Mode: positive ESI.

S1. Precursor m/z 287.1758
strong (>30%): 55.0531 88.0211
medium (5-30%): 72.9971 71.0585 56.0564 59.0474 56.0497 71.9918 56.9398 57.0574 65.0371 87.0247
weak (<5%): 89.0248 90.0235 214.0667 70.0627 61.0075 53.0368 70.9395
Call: By mass alone: 71.0585 C3H7N2+, 59.0474 C3H7O+, 56.0497 C3H6N+, 55.0531 C4H7+. Ranked ion formulas (unconfirmed): C14H27N2O2S+ 0.12. RT 79 s.

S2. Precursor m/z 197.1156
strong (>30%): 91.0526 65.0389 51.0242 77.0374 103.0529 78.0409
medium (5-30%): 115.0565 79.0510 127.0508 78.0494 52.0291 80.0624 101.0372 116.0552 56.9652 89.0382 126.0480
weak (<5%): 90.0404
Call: Ion C11H17O3+, likely [M+H]+ of C11H16O3; structure open. (p = 0.81). RT 81 s.
Peak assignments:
  51.0242: C4H3+
  65.0389: C5H5+
  77.0374: C6H5+
  89.0382: C7H5+
  91.0526: C7H7+
  101.0372: C8H5+ (C3H12O3 lost)
  103.0529: C8H7+ (C3H10O3 lost)

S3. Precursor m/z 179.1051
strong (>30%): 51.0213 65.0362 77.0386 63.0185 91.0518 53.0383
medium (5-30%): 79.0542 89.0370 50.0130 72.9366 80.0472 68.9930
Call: Ion C11H15O2+, likely [M+H]+ of C11H14O2; structure open. This scan alone may not settle the call. (p = 0.82). RT 82 s.
Candidates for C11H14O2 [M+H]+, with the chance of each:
  Benzyl isobutyrate, CC(C)C(=O)OCc1ccccc1, p=19%
  Propyl phenylacetate, CCCOC(=O)Cc1ccccc1, p=8%
  Ethyl 3-phenylpropionate, CCOC(=O)CCc1ccccc1, p=8%
  Isopropyl phenylacetate, CC(C)OC(=O)Cc1ccccc1, p=4%
  not listed, p=61%
Peak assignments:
  51.0213: C4H3+
  53.0383: C4H5+
  77.0386: C6H5+
  79.0542: C6H7+
  89.0370: C7H5+ (C4H10O2 lost)

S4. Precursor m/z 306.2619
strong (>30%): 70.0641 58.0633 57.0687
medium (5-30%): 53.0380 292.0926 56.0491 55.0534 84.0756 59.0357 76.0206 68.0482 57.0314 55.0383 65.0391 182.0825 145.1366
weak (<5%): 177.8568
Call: Ion formula probably C16H36NO4+. (p = 0.85). RT 84 s.
Peak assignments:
  53.0380: C4H5+
  55.0534: C4H7+
  56.0491: C3H6N+
  57.0687: C4H9+
  58.0633: C3H8N+
  65.0391: C5H5+
  68.0482: C4H6N+
  70.0641: C4H8N+

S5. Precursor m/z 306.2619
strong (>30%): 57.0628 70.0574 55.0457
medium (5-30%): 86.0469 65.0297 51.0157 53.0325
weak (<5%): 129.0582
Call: Ion formula probably C16H36NO4+. This scan alone may not settle the call. Some main peaks are unassigned, so the spectrum may be mixed. RT 85 s.

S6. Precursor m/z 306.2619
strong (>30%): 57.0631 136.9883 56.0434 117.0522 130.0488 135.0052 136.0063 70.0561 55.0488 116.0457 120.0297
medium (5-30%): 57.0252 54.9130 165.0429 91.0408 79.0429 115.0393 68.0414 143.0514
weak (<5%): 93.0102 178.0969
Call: Ion formula probably C16H36NO4+. This scan alone may not settle the call. Some main peaks are unassigned, so the spectrum may be mixed. RT 86 s.

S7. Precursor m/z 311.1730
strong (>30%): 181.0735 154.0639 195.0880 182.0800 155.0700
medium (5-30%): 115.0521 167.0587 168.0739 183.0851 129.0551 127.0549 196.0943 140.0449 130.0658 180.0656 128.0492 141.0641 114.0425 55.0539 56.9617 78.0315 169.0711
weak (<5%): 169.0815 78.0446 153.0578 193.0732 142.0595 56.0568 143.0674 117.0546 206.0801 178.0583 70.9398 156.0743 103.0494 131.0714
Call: Ion C19H23N2O2+, likely [M+H]+ of C19H22N2O2; structure open. Some main peaks are unassigned, so the spectrum may be mixed. RT 87 s.

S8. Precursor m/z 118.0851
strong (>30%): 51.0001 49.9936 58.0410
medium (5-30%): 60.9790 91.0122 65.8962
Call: Ion formula probably C5H12NO2+. This scan alone may not settle the call. Some main peaks are unassigned, so the spectrum may be mixed. RT 88 s.

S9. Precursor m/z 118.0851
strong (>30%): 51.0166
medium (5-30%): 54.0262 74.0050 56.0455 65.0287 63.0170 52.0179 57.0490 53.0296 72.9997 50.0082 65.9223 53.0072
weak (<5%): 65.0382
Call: Ion formula C5H12NO2+; adduct and structure open. This scan alone may not settle the call. Some main peaks are unassigned, so the spectrum may be mixed. RT 90 s.

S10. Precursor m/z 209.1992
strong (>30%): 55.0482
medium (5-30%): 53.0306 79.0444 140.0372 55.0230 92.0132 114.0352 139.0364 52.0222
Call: Ion formula probably C13H25N2+. This scan alone may not settle the call. Some main peaks are unassigned, so the spectrum may be mixed. RT 90 s.

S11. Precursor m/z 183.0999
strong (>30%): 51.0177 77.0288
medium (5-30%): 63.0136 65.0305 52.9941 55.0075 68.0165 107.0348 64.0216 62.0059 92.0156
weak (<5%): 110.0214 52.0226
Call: Ion formula probably C10H15O3+. This scan alone may not settle the call. Some main peaks are unassigned, so the spectrum may be mixed. RT 93 s.

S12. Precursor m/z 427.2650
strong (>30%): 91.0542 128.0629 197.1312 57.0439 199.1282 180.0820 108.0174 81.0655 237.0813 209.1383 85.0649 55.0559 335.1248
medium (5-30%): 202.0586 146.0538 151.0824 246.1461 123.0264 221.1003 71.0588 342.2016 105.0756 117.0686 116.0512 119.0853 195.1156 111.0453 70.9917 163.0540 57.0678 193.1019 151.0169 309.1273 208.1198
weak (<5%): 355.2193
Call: By mass alone: 119.0853 C9H11+, 111.0453 C6H7O2+, 108.0174 C4H2N3O+, 91.0542 C7H7+, 71.0588 C3H7N2+, 57.0439 C2H5N2+. RT 96 s.

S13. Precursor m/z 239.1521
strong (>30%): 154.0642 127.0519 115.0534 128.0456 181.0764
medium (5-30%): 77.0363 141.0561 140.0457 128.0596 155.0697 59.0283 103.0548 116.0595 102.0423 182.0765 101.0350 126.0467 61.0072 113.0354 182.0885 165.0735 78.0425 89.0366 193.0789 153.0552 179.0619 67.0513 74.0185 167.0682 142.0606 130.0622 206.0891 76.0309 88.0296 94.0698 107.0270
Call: Ion formula probably C16H19N2+. Some main peaks are unassigned, so the spectrum may be mixed. RT 96 s.

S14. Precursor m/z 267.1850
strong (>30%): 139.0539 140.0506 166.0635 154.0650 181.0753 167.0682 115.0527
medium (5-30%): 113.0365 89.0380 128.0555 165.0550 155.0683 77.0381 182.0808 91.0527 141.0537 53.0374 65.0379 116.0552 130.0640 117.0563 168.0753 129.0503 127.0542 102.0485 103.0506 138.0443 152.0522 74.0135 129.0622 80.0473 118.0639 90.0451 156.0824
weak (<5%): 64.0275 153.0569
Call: Likely calcium adduct ion: CaC14H29NO+. (p = 0.55). RT 101 s.

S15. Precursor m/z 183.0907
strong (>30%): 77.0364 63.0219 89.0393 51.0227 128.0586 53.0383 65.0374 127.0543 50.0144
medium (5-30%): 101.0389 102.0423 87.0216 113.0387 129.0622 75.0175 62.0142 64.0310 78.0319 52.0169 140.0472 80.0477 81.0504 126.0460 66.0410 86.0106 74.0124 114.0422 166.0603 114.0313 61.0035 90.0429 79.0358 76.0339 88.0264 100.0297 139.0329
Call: Ion C12H11N2+, likely [M+H]+ of C12H10N2; structure open. (p = 0.94). RT 103 s.
Candidates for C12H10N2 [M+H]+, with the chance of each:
  5,10-dihydrophenazine, c1ccc2c(c1)Nc1ccccc1N2, p=7%
  9H-carbazol-3-amine, Nc1ccc2[nH]c3ccccc3c2c1, p=5%
  not listed, p=88%
Peak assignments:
  51.0227: C4H3+
  52.0169: C3H2N+
  53.0383: C4H5+
  63.0219: C5H3+
  65.0374: C5H5+
  78.0319: C5H4N+
  80.0477: C5H6N+
  89.0393: C7H5+ (C5H6N2 lost)
  101.0389: C8H5+ (C4H6N2 lost)
  113.0387: C9H5+ (C3H6N2 lost)
  127.0543: C10H7+ (C2H4N2 lost)

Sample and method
Species: Antarctic bacteria
MS platform: Agilent QTOF
Sample: medium: CGA
Data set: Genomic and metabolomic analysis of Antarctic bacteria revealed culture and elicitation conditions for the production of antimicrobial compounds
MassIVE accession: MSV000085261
